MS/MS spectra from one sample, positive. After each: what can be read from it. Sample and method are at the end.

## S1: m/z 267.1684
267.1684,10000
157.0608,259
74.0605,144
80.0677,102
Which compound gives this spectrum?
Composition C12H24N2NaO3+; not identified further. This ion alone may not settle the call. Retention time: 162 s.

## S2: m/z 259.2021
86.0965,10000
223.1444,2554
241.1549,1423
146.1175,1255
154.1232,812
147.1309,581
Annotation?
Likely Leu-leu-ome, COC(=O)C(CC(C)C)NC(=O)C(N)CC(C)C or a close isomer (C13H26N2O3, [M+H]+). Confidence 0.75. Retention time: 185 s.
Candidates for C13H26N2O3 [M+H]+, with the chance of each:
- 50% Leu-leu-ome, COC(=O)C(CC(C)C)NC(=O)C(N)CC(C)C
- 50% none of these
Peak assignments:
- 86.0965: C5H12N+ (loss of C8H15NO3)
- 146.1175: C7H16NO2+ (loss of C6H11NO)
- 154.1232: C9H16NO+ (loss of C4H11NO2)

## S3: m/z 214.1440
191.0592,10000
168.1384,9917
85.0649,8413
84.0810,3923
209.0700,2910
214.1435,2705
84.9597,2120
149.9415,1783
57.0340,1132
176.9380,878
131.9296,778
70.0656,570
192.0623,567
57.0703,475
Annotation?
Composition C11H20NO3+; not identified further. Confidence 0.96. Retention time: 214 s.
Peak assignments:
- 57.0340: C3H5O+ (loss of C8H15NO2)
- 57.0703: C4H9+ (loss of C7H11NO3)
- 70.0656: C4H8N+ (loss of C7H12O3)
- 84.0810: C5H10N+ (loss of C6H10O3)
- 85.0649: C5H9O+ (loss of C6H11NO2)
- 168.1384: C10H18NO+ (loss of CH2O2)
- 214.1435: C11H20NO3+ precursor

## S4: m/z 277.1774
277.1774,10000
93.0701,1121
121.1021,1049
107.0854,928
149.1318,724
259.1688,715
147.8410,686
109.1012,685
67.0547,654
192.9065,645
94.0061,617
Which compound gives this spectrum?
Best ion formula, uncertain: C15H26NaO3+. Confidence 0.54. Retention time: 223 s.
Peak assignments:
- 67.0547: C5H7+
- 93.0701: C7H9+ (loss of C8H17NaO3)
- 107.0854: C8H11+ (loss of C7H15NaO3)
- 109.1012: C8H13+ (loss of C7H13NaO3)
- 121.1021: C9H13+ (loss of C6H13NaO3)
- 149.1318: C11H17+ (loss of C4H9NaO3)
- 277.1774: C15H26NaO3+ precursor

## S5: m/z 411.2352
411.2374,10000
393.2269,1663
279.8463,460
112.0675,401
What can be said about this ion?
Best ion formula, uncertain: C20H36NaO7+. Retention time: 251 s.

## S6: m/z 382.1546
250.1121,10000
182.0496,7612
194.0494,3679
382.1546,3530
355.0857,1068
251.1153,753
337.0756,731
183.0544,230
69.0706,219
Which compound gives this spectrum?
[M+H]+ of C16H23N5O4S, probably CSc1nc(NCC=C(C)C)c2ncn(C3OC(CO)C(O)C3O)c2n1. Class: Purine nucleosides. Confidence 0.77. Retention time: 256 s.
Candidates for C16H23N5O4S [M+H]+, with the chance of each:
- 77% CSc1nc(NCC=C(C)C)c2ncn(C3OC(CO)C(O)C3O)c2n1
- 23% none of these
Peak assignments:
- 182.0496: C6H8N5S+
- 194.0494: C7H8N5S+ (loss of C9H16O4)
- 250.1121: C11H16N5S+ from *n1cnc2c(NCC=C(C)C)nc(SC)nc21
- 382.1546: C16H24N5O4S+ precursor

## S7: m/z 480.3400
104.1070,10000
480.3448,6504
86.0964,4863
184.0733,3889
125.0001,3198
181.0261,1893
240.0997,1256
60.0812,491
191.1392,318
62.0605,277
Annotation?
Small ions: 104.1070 C5H14NO+, 86.0964 C5H12N+. Often a marker: 104.1070 (choline); isomers are possible. No confident formula. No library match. Retention time: 387 s.

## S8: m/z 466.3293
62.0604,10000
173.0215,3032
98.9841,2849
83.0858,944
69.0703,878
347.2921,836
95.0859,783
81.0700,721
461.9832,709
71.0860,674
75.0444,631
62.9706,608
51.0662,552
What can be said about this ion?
Ion C23H49NO6P+, likely [M+H]+ of C23H48NO6P; structure open. Confidence 0.95. Retention time: 389 s.
Peak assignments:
- 62.0604: C2H8NO+
- 69.0703: C5H9+
- 71.0860: C5H11+
- 75.0444: C3H7O2+
- 81.0700: C6H9+
- 83.0858: C6H11+
- 95.0859: C7H11+
- 98.9841: H4O4P+
- 173.0215: C3H10O6P+

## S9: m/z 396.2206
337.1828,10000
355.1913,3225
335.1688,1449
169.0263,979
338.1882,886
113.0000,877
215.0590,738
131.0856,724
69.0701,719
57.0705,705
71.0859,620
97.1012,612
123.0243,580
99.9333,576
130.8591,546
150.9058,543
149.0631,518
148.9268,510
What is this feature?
Small ions: 131.0856 C10H11+, 97.1012 C7H13+, 71.0859 C5H11+, 69.0701 C5H9+, 57.0705 C4H9+. No confident formula. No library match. Retention time: 418 s.

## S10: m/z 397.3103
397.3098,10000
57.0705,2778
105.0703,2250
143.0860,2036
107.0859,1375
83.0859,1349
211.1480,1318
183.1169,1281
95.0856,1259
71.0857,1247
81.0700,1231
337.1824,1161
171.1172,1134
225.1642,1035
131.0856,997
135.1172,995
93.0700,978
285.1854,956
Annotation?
Best ion formula, uncertain: C27H41O2+. Confidence 0.84. Retention time: 418 s.
Candidates, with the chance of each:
- 27% Calcitetrol, C=C1C(=CC=C2CCCC3(C)C2CCC3C(C)CCC(O)C(C)(C)O)CC(O)CC1O as [M+H-2H2O]+
- 10% 1-alpha-25,26-dihydroxy-vitamin D3, C=C1C(=CC=C2CCCC3(C)C2CCC3C(C)CCCC(C)(O)CO)CC(O)CC1O as [M+H-2H2O]+
- 6% 1alpha,23S,25-trihydroxycholecalciferol, C=C1C(=CC=C2CCCC3(C)C2CCC3C(C)CC(O)CC(C)(C)O)CC(O)CC1O as [M+H-2H2O]+
- 5% C=C1CCC(O)CC1=CC=C1CCCC2(C)C1CCC2C(C)C=CC=C(C)CO as [M+H]+
- 52% none of these
Peak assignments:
- 57.0705: C4H9+
- 71.0857: C5H11+
- 81.0700: C6H9+
- 83.0859: C6H11+
- 93.0700: C7H9+
- 95.0856: C7H11+
- 105.0703: C8H9+
- 107.0859: C8H11+
- 131.0856: C10H11+
- 135.1172: C10H15+
- 143.0860: C11H11+
- 171.1172: C13H15+
- 183.1169: C14H15+
- 211.1480: C16H19+ (loss of C11H22O2)
- 225.1642: C17H21+ (loss of C10H20O2)
- 285.1854: C19H25O2+ (loss of C8H16)
- 397.3098: C27H41O2+ precursor

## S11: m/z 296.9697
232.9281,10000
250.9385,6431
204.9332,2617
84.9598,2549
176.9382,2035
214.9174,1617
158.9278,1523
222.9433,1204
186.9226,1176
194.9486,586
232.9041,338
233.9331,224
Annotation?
Reads as inorganic or metal-containing ion. Confidence 0.80. Retention time: 722 s.

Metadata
Source: Rattus
Instrument: Q Exactive
Preparation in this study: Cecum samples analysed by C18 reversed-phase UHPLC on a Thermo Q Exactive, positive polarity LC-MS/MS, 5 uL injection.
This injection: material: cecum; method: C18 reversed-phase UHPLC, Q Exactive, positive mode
Study: SEED - Rat Cecum
